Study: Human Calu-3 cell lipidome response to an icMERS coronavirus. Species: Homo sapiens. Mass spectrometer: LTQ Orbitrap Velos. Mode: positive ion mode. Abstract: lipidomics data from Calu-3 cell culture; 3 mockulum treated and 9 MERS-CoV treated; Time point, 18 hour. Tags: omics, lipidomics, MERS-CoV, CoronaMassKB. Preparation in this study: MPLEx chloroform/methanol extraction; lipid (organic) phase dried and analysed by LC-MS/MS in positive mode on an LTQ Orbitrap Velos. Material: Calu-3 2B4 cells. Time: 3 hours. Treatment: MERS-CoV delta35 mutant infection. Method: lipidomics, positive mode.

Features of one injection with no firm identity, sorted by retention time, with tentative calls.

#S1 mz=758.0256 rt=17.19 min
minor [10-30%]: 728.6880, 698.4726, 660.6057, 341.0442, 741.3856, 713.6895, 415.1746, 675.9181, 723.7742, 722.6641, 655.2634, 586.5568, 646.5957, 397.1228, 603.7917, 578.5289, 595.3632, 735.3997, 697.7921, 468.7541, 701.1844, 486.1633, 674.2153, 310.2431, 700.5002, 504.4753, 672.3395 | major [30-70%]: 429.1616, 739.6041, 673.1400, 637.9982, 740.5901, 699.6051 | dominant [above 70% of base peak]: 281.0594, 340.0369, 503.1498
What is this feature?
Reads as siloxane background ion. A better scan would help confirm this. Confidence 0.93.

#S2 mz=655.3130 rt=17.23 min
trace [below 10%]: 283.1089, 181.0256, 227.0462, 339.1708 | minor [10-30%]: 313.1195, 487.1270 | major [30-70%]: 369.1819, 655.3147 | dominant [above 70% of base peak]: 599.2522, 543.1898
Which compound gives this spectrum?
Mass differences fit C4H8 to 599.2522. Formula candidates: C40H44N2NaO5+ (score 0.19, explains 100%).

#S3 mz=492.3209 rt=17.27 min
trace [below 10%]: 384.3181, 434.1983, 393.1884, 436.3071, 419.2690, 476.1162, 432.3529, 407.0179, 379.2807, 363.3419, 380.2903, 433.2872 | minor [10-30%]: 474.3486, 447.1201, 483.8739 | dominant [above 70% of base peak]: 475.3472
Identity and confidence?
Best ion formula, uncertain: C28H47NO4P+. This ion alone may not settle the call. Some main peaks are unassigned, so the spectrum may be mixed.

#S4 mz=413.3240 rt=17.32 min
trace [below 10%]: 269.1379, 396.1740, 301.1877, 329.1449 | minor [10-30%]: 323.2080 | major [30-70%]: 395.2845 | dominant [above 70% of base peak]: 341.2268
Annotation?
Best ion formula, uncertain: C24H45O5+. A better scan would help confirm this. Some main peaks are unassigned, so the spectrum may be mixed.

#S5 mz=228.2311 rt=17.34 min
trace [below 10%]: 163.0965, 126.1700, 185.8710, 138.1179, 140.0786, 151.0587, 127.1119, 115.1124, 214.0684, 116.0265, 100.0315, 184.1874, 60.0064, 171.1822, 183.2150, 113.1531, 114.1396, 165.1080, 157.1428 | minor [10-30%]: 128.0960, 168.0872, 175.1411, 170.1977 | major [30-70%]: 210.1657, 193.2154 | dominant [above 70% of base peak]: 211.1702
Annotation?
Best ion formula, uncertain: C14H30NO+. A better scan would help confirm this. Some main peaks are unassigned, so the spectrum may be mixed.

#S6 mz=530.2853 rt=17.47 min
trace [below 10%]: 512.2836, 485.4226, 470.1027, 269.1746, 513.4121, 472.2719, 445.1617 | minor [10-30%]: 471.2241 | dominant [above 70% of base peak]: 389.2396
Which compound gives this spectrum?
The ion is C26H45NO8P+. A better scan would help confirm this.

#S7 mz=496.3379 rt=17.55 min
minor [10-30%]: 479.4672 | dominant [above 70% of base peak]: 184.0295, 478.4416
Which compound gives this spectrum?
Best ion formula, uncertain: C24H51NO7P+. A better scan would help confirm this.

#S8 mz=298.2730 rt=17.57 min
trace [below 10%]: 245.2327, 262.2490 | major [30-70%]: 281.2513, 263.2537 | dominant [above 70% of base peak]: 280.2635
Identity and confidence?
Best ion formula, uncertain: C18H36NO2+. This ion alone may not settle the call. Confidence 0.69.
Peak assignments: 280.2635 C18H34NO+ loss of H2O

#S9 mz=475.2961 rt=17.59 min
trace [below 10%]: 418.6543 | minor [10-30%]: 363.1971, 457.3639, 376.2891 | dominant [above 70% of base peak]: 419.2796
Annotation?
Best ion formula, uncertain: C28H44O4P+. A better scan would help confirm this. Some main peaks are unassigned, so the spectrum may be mixed.

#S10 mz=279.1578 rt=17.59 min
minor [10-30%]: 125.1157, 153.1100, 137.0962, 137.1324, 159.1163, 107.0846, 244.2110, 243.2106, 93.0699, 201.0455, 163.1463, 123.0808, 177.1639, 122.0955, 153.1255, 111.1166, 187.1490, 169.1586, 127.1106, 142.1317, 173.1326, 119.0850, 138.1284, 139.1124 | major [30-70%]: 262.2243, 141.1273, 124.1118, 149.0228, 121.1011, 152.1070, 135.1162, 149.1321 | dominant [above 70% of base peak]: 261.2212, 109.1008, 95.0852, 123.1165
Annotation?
Likely formula C16H22O4 ([M+H]+, ion C16H23O4+). Confidence 0.91.
Peak assignments: 93.0699 C7H9+ | 95.0852 C7H11+ | 107.0846 C8H11+ | 109.1008 C8H13+ | 111.1166 C8H15+ | 119.0850 C9H11+ | 121.1011 C9H13+ | 123.0808 C8H11O+ | 123.1165 C9H15+ | 127.1106 C8H15O+ | 135.1162 C10H15+ | 137.0962 C9H13O+ | 137.1324 C10H17+ | 139.1124 C9H15O+ | 141.1273 C9H17O+ | 149.0228 C8H5O3+ | 149.1321 C11H17+ | 159.1163 C12H15+ | 173.1326 C13H17+ | 177.1639 C13H21+

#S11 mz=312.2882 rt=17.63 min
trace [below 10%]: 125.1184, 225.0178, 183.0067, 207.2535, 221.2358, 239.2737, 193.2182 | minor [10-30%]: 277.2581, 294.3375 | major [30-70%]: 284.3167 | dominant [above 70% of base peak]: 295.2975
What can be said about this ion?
Best ion formula, uncertain: C19H38NO2+. Some main peaks are unassigned, so the spectrum may be mixed.

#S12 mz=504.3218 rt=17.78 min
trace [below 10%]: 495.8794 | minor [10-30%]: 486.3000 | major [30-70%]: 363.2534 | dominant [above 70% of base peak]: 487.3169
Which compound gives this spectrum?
Best ion formula, uncertain: C29H47NO4P+. A better scan would help confirm this.

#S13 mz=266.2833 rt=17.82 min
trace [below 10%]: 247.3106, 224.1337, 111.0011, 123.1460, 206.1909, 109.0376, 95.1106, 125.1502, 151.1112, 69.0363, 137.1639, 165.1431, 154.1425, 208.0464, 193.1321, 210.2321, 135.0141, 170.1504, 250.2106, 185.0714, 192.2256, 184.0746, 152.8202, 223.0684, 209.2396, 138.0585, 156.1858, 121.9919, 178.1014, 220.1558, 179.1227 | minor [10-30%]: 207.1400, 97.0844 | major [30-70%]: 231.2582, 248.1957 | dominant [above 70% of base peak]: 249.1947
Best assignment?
Best ion formula, uncertain: C18H36N+. A better scan would help confirm this. Some main peaks are unassigned, so the spectrum may be mixed.

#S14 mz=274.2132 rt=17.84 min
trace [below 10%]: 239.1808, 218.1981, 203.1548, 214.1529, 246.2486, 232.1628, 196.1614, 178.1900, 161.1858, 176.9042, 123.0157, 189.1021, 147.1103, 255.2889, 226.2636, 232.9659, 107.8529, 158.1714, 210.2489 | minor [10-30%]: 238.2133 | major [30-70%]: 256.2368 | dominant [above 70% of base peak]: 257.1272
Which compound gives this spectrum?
Best ion formula, uncertain: C16H29NNaO+. This ion alone may not settle the call. Some main peaks are unassigned, so the spectrum may be mixed.

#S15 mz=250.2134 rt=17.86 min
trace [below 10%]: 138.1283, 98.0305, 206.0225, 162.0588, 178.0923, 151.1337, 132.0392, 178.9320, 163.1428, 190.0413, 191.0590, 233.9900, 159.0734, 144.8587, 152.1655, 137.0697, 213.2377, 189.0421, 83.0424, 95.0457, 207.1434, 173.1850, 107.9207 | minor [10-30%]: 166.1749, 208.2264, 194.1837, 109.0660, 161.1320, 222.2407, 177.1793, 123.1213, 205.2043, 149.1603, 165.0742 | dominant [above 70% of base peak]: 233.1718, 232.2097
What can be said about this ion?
Unassigned.

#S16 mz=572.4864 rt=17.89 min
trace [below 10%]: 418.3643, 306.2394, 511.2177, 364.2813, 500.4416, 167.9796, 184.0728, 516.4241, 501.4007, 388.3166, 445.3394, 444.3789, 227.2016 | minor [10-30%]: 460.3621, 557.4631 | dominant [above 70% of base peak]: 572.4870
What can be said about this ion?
Best ion formula, uncertain: C33H66NO6+. A better scan would help confirm this. Confidence 0.69.
Peak assignments: 460.3621 C25H50NO6+ | 516.4241 C29H58NO6+ loss of C4H8 | 572.4870 C33H66NO6+ (precursor)
